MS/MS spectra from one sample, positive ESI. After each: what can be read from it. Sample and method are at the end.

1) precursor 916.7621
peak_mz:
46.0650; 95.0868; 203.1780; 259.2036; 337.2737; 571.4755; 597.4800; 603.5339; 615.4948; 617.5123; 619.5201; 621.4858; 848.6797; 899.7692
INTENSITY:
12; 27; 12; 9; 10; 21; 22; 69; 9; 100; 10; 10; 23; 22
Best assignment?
By mass alone: 46.0650 C2H8N+. No confident formula. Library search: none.

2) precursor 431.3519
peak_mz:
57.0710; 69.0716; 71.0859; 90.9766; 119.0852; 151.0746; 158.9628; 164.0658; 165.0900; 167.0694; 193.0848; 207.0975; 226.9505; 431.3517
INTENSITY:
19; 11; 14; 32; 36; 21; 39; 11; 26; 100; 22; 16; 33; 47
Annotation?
By mass alone: 119.0852 C9H11+, 71.0859 C5H11+. No confident formula. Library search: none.

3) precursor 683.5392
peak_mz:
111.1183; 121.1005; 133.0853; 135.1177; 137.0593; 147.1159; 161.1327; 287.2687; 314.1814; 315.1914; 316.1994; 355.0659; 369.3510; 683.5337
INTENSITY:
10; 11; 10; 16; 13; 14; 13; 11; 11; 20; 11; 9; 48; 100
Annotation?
By mass alone: 161.1327 C12H17+, 147.1159 C11H15+, 133.0853 C6H13O3+, 121.1005 C9H13+. Commonly read as 133.0853 (polyethylene glycol unit), though other structures fit. No confident formula. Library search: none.

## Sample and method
Source: Homo sapiens
Mass spectrometer: 6545 Q-TOF LC/MS
Data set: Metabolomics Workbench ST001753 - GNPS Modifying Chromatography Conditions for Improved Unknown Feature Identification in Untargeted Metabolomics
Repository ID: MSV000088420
